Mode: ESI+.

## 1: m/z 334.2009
84.924 ... 34
151.871 ... 38
160.942 ... 34
176.093 ... 39
274.181 ... 43 [C17H24NO2+ (loss of C2H4O2)]
302.174 ... 533 [C18H24NO3+ (loss of CH4O)]
306.206 ... 148 [C18H28NO3+ (loss of CO)]
334.201 ... 1000 [C19H28NO4+ (precursor)]
Assignment: Ion C19H28NO4+, likely [M+H]+ of C19H27NO4; structure open. Confidence 0.77. RT = 3.8 min.
Candidates, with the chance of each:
  COC(=O)C1(CCCc2ccccc2)CCN(CCC(=O)O)CC1 as [M+H]+: 9%
  Stemonidine, COC1CCCN2C(C3CC(C)C(=O)O3)CCC2C12CC(C)C(=O)O2 as [M+H-H2O]+: 5%
  not listed: 86%

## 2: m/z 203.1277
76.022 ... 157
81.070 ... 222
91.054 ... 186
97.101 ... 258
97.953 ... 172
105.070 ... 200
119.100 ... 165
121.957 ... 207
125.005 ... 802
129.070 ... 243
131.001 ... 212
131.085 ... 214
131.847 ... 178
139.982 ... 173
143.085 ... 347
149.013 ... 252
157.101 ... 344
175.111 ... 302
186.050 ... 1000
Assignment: Best ion formula, uncertain: C10H19O4+. A better scan would help confirm this. RT = 4.1 min

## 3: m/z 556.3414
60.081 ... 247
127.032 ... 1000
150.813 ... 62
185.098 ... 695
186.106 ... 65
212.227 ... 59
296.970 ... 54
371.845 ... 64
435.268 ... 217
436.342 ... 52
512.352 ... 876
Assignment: Mass differences fit CO2 to 512.352. By mass alone: 60.081 C3H10N+. RT = 4.2 min

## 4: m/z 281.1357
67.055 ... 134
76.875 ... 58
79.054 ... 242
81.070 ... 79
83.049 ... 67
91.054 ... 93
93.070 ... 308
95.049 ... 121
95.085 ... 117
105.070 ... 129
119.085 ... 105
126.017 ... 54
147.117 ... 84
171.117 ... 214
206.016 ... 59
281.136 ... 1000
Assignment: By mass alone: 171.117 C13H15+, 119.085 C9H11+, 105.070 C8H9+, 95.085 C7H11+, 95.049 C6H7O+, 93.070 C7H9+, 91.054 C7H7+, 83.049 C5H7O+, 81.070 C6H9+, 79.054 C6H7+, 67.055 C5H7+. Formula candidates: C19H21S+, score 0.38; C13H22NaO5+, score 0.12. RT = 4.5 min

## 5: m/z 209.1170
67.055 ... 124 [C5H7+]
79.054 ... 111 [C6H7+]
81.034 ... 95 [C5H5O+]
81.070 ... 242 [C6H9+]
84.960 ... 131
93.070 ... 250 [C7H9+]
95.049 ... 137 [C6H7O+]
95.086 ... 216 [C7H11+]
107.049 ... 75 [C7H7O+]
107.085 ... 96 [C8H11+]
111.044 ... 75 [C6H7O2+ (loss of C6H10O)]
117.070 ... 75 [C9H9+ (loss of C3H8O3)]
117.960 ... 746
121.101 ... 82 [C9H13+ (loss of C3H4O3)]
126.957 ... 77
131.085 ... 108 [C10H11+ (loss of C2H6O3)]
135.117 ... 130 [C10H15+ (loss of C2H2O3)]
135.970 ... 128
144.958 ... 262
145.101 ... 123 [C11H13+ (loss of CH2O2 + H2O)]
149.060 ... 96 [C9H9O2+ (loss of C3H8O)]
162.969 ... 109
163.112 ... 226 [C11H15O+ (loss of CH2O2)]
167.975 ... 75
185.928 ... 97
185.997 ... 73
203.938 ... 325
209.116 ... 1000 [C12H17O3+ (precursor)]
Assignment: Ion formula C12H17O3+; adduct and structure open. Confidence 0.97. RT = 4.8 min

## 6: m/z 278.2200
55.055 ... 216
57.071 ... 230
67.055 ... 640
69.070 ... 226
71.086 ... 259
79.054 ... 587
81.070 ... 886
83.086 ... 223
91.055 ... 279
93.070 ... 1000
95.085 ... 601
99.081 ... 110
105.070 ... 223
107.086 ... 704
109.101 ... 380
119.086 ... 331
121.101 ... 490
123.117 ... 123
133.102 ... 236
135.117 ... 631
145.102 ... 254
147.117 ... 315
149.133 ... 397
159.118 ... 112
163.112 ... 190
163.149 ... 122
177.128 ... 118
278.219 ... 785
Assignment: By mass alone: 123.117 C9H15+, 109.101 C8H13+, 99.081 C6H11O+, 95.085 C7H11+, 83.086 C6H11+, 81.070 C6H9+, 69.070 C5H9+, 67.055 C5H7+, 55.055 C4H7+. Formula candidates: C14H29N3NaO+, score 0.09. RT = 4.9 min

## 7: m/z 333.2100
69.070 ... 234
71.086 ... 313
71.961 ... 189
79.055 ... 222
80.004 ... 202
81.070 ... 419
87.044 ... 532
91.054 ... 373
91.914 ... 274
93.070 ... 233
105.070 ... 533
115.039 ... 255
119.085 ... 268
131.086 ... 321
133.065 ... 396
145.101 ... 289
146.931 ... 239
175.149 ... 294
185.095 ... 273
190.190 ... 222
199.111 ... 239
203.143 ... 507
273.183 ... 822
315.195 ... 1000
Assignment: By mass alone: 145.101 C11H13+, 131.086 C10H11+, 119.085 C9H11+, 115.039 C5H7O3+, 105.070 C8H9+, 93.070 C7H9+, 91.054 C7H7+, 87.044 C4H7O2+, 81.070 C6H9+, 79.055 C6H7+, 71.086 C5H11+, 69.070 C5H9+. RT = 4.9 min

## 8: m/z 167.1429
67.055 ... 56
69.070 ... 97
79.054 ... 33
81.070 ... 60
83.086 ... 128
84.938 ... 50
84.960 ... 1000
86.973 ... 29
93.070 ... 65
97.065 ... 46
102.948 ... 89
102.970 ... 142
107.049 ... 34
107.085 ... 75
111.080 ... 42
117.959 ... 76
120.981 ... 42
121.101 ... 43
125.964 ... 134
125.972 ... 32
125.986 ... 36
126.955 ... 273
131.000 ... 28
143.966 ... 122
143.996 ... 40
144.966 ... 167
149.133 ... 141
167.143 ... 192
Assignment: Ion formula C11H19O+; adduct and structure open. Some main peaks are unassigned, so the spectrum may be mixed. RT = 5.1 min

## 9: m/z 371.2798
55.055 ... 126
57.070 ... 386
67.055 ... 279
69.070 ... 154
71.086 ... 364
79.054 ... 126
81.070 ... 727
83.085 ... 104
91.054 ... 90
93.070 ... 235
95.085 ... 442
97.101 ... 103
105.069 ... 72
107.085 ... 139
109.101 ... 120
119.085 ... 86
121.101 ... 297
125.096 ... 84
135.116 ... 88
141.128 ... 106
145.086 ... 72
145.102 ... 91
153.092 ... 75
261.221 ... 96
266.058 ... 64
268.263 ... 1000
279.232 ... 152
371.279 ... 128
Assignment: By mass alone: 145.102 C11H13+, 141.128 C9H17O+, 135.116 C10H15+, 125.096 C8H13O+, 121.101 C9H13+, 119.085 C9H11+, 109.101 C8H13+, 107.085 C8H11+, 105.069 C8H9+, 97.101 C7H13+, 95.085 C7H11+, 93.070 C7H9+, 91.054 C7H7+, 83.085 C6H11+, 81.070 C6H9+, 79.054 C6H7+, 71.086 C5H11+, 69.070 C5H9+, 67.055 C5H7+, 57.070 C4H9+, 55.055 C4H7+. Formula candidates: C22H35N4O+, score 0.33. RT = 5.5 min

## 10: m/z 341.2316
55.018 ... 145 [C3H3O+]
62.982 ... 61
67.054 ... 255 [C5H7+]
69.070 ... 86 [C5H9+]
71.085 ... 80 [C5H11+]
79.054 ... 108 [C6H7+]
81.070 ... 148 [C6H9+]
83.049 ... 91 [C5H7O+]
83.086 ... 161 [C6H11+]
93.070 ... 149 [C7H9+]
95.085 ... 325 [C7H11+]
107.086 ... 96 [C8H11+]
109.101 ... 135 [C8H13+]
111.044 ... 139 [C6H7O2+]
111.080 ... 1000 [C7H11O+]
119.085 ... 90 [C9H11+]
121.101 ... 247 [C9H13+]
133.022 ... 56
135.116 ... 69 [C10H15+]
137.096 ... 148 [C9H13O+]
149.096 ... 86 [C10H13O+]
153.091 ... 139 [C9H13O2+]
163.111 ... 69 [C11H15O+]
179.107 ... 84 [C11H15O2+]
273.185 ... 143 [C18H25O2+ (loss of CH8O3)]
291.194 ... 685 [C18H27O3+ (loss of CH6O2)]
Assignment: Ion C19H33O5+, likely [M+H]+ of C19H32O5; structure open. Confidence 0.89. RT = 6.0 min

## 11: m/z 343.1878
55.055 ... 77 [C4H7+]
63.918 ... 42
67.055 ... 206 [C5H7+]
69.070 ... 55 [C5H9+]
71.050 ... 54 [C4H7O+]
79.054 ... 78 [C6H7+]
81.070 ... 353 [C6H9+]
83.086 ... 81 [C6H11+]
93.070 ... 114 [C7H9+]
95.086 ... 241 [C7H11+]
107.086 ... 60 [C8H11+]
109.101 ... 113 [C8H13+]
113.096 ... 109 [C7H13O+]
117.070 ... 53 [C9H9+]
119.085 ... 121 [C9H11+]
121.101 ... 63 [C9H13+]
125.096 ... 56 [C8H13O+]
131.085 ... 79 [C10H11+]
135.118 ... 56 [C10H15+]
141.127 ... 70 [C9H17O+]
143.086 ... 71 [C11H11+]
147.117 ... 81 [C11H15+]
151.111 ... 56 [C10H15O+]
173.117 ... 67 [C9H17O3+]
234.871 ... 59
236.155 ... 55 [C18H20+•]
325.216 ... 57
343.188 ... 1000 [C19H28NaO4+ (precursor)]
Assignment: Best ion formula, uncertain: C19H28NaO4+. Confidence 0.66. RT = 6.0 min

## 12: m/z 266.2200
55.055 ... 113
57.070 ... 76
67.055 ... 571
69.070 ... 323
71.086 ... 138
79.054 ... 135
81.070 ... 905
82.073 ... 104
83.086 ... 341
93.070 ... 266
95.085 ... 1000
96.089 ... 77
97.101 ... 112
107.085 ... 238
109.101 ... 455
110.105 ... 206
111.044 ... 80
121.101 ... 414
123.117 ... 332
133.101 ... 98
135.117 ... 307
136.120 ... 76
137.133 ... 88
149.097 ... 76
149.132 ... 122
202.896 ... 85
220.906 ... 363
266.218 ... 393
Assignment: By mass alone: 97.101 C7H13+, 83.086 C6H11+, 71.086 C5H11+, 69.070 C5H9+, 57.070 C4H9+, 55.055 C4H7+. RT = 6.1 min

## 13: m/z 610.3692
86.096 ... 126 [C5H12N+]
184.073 ... 1000 [C5H15NO4P+]
227.061 ... 42
232.094 ... 37
332.146 ... 52 [C11H27NO8P+]
333.152 ... 148
558.118 ... 38
558.207 ... 34
Assignment: Likely the lipid PC 21:1;O2 (C29H56NO10P, [M+H]+). Confidence 0.72. RT = 6.3 min

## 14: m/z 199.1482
55.055 ... 33 [C4H7+]
69.070 ... 75 [C5H9+]
74.097 ... 253
76.933 ... 37
81.070 ... 83 [C6H9+]
83.086 ... 96 [C6H11+]
91.054 ... 85 [C7H7+]
95.085 ... 94 [C7H11+]
100.075 ... 39
107.085 ... 41 [C8H11+ (loss of C7H8)]
115.964 ... 41
116.962 ... 76
117.070 ... 165 [C9H9+ (loss of C6H10)]
117.959 ... 517
121.101 ... 65 [C9H13+ (loss of C6H6)]
128.951 ... 148
129.070 ... 152 [C10H9+ (loss of C5H10)]
131.000 ... 81
131.085 ... 208 [C10H11+ (loss of C5H8)]
134.972 ... 69
135.970 ... 168
143.085 ... 265 [C11H11+ (loss of C4H8)]
145.101 ... 87 [C11H13+ (loss of C4H6)]
146.961 ... 79
157.101 ... 388 [C12H13+ (loss of C3H6)]
171.117 ... 80 [C13H15+ (loss of C2H4)]
176.096 ... 37
199.148 ... 1000 [C15H19+ (precursor)]
Assignment: Ion formula C15H19+; adduct and structure open. A better scan would help confirm this. Confidence 0.96. RT = 6.3 min

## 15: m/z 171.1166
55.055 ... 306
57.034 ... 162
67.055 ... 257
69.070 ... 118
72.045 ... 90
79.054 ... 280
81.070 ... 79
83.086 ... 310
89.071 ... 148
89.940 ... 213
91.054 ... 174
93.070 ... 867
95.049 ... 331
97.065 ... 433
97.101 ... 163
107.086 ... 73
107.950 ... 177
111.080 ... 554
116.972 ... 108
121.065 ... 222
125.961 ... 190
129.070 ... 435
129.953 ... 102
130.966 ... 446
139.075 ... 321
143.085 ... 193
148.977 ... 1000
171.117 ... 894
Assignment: Best ion formula, uncertain: C13H15+. Possibly formed in the source. Some main peaks are unassigned, so the spectrum may be mixed. RT = 6.5 min

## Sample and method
Sample origin: Mus musculus
Acquired on: Q Exactive
Method: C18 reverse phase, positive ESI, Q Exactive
Extract: methanol-water (1:1)
Sex: female
Material: kidney
Data set: ABX 3D Mouse Plates 17-21
Tags: Antibiotics, mouse models
MassIVE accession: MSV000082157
